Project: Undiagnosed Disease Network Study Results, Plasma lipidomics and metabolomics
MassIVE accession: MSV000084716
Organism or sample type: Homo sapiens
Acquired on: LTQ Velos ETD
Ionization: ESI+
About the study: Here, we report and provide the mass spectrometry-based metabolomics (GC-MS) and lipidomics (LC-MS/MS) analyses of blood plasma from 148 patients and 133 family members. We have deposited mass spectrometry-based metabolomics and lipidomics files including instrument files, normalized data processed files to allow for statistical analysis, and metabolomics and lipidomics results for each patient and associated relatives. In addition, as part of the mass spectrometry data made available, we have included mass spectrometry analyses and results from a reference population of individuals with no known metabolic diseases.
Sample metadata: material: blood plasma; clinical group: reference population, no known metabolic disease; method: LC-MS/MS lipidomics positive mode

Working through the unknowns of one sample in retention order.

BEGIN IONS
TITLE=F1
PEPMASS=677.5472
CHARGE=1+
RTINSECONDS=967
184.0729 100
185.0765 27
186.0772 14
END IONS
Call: Tentative composition C37H76N2O6P+. The selected precursor is its M+2 isotope peak. (p = 0.67)

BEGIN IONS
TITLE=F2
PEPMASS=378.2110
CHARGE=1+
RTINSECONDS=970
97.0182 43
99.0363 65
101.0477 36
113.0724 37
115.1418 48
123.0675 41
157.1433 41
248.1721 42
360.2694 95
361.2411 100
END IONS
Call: Tentative composition C17H32NO8+. This scan alone may not settle the call.

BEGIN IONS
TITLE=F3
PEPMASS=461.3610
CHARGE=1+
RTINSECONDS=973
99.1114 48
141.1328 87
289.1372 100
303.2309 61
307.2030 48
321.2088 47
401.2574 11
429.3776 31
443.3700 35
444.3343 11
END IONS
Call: Tentative composition C29H49O4+. This scan alone may not settle the call. Much of the strong signal is not assigned to this ion.

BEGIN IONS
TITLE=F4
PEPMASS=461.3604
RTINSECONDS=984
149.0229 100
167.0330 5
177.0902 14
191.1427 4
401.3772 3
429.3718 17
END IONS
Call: Tentative composition C29H49O4+. Likely class: Benzene and substituted derivatives. (p = 0.87).
Candidates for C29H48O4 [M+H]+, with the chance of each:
2-henicosoxycarbonylbenzoic acid, CCCCCCCCCCCCCCCCCCCCCOC(=O)c1ccccc1C(=O)O, p=0.25
1-O-decyl 2-O-undecyl benzene-1,2-dicarboxylate, CCCCCCCCCCCOC(=O)c1ccccc1C(=O)OCCCCCCCCCC, p=0.11
2-O-heptan-2-yl 1-O-tetradecyl benzene-1,2-dicarboxylate, CCCCCCCCCCCCCCOC(=O)c1ccccc1C(=O)OC(C)CCCCC, p=0.04
1-O-octyl 2-O-tridecyl benzene-1,2-dicarboxylate, CCCCCCCCCCCCCOC(=O)c1ccccc1C(=O)OCCCCCCCC, p=0.04
other, p=0.56
Peaks:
149.0229 = C8H5O3+
167.0330 = C8H7O4+
177.0902 = C11H13O2+

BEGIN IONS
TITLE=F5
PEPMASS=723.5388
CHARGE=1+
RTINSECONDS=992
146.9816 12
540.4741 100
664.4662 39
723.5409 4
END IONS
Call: A weak lead: SM 34:2;O2, C39H77N2O6P, [M+Na]+. (p = 0.55).
Peaks:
146.9816 = C2H5NaO4P+
664.4662 = C36H68NNaO6P+ loss of C3H9N
723.5409 = C39H77N2NaO6P+ precursor

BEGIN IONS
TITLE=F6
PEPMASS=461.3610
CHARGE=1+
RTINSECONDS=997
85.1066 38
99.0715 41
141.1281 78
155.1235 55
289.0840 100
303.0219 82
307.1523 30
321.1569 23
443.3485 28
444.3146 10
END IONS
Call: Tentative composition C29H49O4+. This scan alone may not settle the call. Much of the strong signal is not assigned to this ion.

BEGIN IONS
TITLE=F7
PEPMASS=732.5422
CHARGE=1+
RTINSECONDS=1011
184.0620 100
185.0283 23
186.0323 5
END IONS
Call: Tentative composition C40H77NO8P+. The selected precursor is its M+2 isotope peak.

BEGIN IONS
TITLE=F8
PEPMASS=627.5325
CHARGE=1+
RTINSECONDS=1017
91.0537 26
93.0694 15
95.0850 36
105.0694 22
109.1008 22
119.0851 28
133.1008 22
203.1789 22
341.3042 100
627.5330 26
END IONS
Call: Tentative composition C41H71O4+.
Peaks:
91.0537 = C7H7+
93.0694 = C7H9+
95.0850 = C7H11+
105.0694 = C8H9+
109.1008 = C8H13+
119.0851 = C9H11+
133.1008 = C10H13+
203.1789 = C15H23+
341.3042 = C21H41O3+
627.5330 = C41H71O4+ precursor

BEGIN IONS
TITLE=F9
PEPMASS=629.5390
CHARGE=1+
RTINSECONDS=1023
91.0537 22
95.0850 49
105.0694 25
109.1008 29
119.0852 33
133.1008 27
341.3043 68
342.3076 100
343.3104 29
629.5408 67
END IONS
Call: Tentative composition C41H71O4+. The selected precursor is its M+2 isotope peak. (p = 0.83)

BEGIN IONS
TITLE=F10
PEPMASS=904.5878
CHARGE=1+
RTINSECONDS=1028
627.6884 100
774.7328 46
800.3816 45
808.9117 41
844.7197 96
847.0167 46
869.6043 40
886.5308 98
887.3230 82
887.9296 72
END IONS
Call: Tentative composition C47H87NO13P+. Much of the strong signal is not assigned to this ion.

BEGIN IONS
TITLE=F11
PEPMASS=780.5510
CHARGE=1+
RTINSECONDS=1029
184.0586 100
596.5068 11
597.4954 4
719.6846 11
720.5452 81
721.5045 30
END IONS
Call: Tentative composition C44H79NO8P+. Likely class: Glycerophospholipids. (p = 0.90).
Peaks:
720.5452 = C43H77O6P+•
721.5045 = C41H72NO7P+•

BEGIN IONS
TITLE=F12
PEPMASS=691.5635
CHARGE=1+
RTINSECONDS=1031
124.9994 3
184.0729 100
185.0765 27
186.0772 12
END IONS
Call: Likely inorganic or metal-containing ion. This scan alone may not settle the call. (p = 0.64)

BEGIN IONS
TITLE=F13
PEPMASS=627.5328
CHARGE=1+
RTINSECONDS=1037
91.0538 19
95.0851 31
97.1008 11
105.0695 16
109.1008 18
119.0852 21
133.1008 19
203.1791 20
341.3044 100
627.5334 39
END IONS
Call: Tentative composition C41H71O4+.
Peaks:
91.0538 = C7H7+
95.0851 = C7H11+
97.1008 = C7H13+
105.0695 = C8H9+
109.1008 = C8H13+
119.0852 = C9H11+
133.1008 = C10H13+
203.1791 = C15H23+
341.3044 = C21H41O3+
627.5334 = C41H71O4+ precursor

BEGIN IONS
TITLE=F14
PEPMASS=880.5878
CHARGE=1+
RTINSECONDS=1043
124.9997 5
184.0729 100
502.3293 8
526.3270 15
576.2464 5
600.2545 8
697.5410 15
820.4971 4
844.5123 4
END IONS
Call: Tentative composition C45H87NO13P+. This scan alone may not settle the call. (p = 0.68).
Peaks:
124.9997 = C2H6O4P+
184.0729 = C5H15NO4P+
502.3293 = C26H49NO6P+
697.5410 = C44H73O6+

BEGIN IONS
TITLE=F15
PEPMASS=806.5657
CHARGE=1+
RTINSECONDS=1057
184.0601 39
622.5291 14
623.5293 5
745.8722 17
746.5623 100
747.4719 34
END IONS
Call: Tentative composition C46H81NO8P+.

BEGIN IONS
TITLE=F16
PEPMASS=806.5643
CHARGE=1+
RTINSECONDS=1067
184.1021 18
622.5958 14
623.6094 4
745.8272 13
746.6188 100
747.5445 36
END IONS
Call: Tentative composition C46H81NO8P+. This scan alone may not settle the call. Much of the strong signal is not assigned to this ion.

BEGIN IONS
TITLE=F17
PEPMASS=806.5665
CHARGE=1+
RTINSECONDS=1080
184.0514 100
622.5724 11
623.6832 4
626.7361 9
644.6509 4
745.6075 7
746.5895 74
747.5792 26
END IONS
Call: Tentative composition C46H81NO8P+.

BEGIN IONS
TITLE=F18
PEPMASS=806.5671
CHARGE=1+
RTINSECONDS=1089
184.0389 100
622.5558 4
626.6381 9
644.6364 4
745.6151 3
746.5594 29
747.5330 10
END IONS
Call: Ion C46H81NO8P+, likely [M+H]+ of C46H80NO8P; structure open. (p = 0.79).
Peaks:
184.0389 = C11H6NO2+
746.5594 = C45H79O6P+•
747.5330 = C44H76O7P+ loss of C2H5NO

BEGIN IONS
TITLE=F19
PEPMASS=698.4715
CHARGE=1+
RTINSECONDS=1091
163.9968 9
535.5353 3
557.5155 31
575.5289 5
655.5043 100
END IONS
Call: The ion is C36H70NNaO8P+. This scan alone may not settle the call.

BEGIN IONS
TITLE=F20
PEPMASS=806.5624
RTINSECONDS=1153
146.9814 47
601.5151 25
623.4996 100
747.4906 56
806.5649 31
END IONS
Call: Tentative composition C44H82NNaO8P+. (p = 0.74).
Peaks:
146.9814 = C2H5NaO4P+
747.4906 = C41H73NaO8P+ loss of C3H9N
806.5649 = C44H82NNaO8P+ precursor

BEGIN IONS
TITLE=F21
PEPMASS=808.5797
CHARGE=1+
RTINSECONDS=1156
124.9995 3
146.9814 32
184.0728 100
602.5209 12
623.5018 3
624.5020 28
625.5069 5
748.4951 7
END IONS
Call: A weak lead: PC 38:5, C46H82NO8P, [M+H]+. (p = 0.56).
Peaks:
184.0728 = C5H15NO4P+

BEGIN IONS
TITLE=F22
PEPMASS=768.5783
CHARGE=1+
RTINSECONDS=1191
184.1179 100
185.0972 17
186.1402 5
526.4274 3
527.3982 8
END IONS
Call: Tentative composition C44H81NO7P+. The selected precursor is its M+2 isotope peak.

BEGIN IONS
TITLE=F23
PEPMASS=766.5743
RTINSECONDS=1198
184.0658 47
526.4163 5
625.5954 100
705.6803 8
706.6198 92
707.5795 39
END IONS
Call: Tentative composition C44H81NO7P+. This scan alone may not settle the call.

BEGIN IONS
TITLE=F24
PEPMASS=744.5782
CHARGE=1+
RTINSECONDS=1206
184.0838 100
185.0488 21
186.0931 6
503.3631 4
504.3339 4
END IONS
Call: Tentative composition C42H81NO7P+. The selected precursor is its M+2 isotope peak.

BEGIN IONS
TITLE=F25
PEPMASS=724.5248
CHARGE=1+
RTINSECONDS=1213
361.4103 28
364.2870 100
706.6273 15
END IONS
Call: Tentative composition C41H75NO7P+. This scan alone may not settle the call. (p = 0.74)

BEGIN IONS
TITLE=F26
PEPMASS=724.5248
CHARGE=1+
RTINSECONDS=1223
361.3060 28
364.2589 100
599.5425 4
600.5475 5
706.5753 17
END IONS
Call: The ion is C41H75NO7P+. Likely class: Glycerophospholipids. This scan alone may not settle the call. (p = 0.98).
Peaks:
364.2589 = C18H39NO4P+

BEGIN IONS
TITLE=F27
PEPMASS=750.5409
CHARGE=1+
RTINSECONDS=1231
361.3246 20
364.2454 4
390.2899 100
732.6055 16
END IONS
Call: Tentative composition C43H77NO7P+. This scan alone may not settle the call. (p = 0.79)

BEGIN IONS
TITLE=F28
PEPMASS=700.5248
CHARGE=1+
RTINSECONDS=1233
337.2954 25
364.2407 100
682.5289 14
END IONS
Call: Tentative composition C39H75NO7P+. This scan alone may not settle the call.

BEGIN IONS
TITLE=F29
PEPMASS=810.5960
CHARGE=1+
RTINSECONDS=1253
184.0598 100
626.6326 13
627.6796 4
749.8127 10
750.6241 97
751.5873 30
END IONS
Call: Tentative composition C46H85NO8P+. This scan alone may not settle the call. (p = 0.78).
Peaks:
184.0598 = C8H10NO4+
751.5873 = C44H82NO6P+•

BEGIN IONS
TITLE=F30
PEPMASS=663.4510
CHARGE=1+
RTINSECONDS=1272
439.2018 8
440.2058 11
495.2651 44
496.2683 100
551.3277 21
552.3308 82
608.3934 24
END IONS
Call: [M+H]+ of C42H63O4P, probably Tris(2,4-di-tert-butylphenyl)phosphate, CC(C)(C)c1ccc(OP(=O)(Oc2ccc(C(C)(C)C)cc2C(C)(C)C)Oc2ccc(C(C)(C)C)cc2C(C)(C)C)c(C(C)(C)C)c1.

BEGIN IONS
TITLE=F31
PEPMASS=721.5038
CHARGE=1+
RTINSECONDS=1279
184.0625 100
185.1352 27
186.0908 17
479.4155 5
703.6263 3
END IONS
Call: Tentative composition C38H73O12+. This scan alone may not settle the call. Much of the strong signal is not assigned to this ion.

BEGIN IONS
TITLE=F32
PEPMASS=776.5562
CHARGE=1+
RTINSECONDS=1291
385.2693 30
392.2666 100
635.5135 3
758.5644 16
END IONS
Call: Tentative composition C45H79NO7P+. (p = 0.82).
Peaks:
385.2693 = C18H42O6P+

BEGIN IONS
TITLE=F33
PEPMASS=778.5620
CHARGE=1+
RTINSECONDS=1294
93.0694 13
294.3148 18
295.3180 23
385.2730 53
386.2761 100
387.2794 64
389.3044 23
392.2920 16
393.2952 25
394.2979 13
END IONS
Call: Tentative composition C45H79NO7P+. The selected precursor is its M+2 isotope peak. (p = 0.68)

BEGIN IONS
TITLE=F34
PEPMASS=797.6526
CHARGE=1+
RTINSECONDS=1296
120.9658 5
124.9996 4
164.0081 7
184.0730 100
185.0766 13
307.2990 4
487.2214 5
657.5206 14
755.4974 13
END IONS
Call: Tentative composition C46H90N2O6P+. This scan alone may not settle the call. (p = 0.76).
Peaks:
184.0730 = C5H15NO4P+
657.5206 = C38H74O6P+
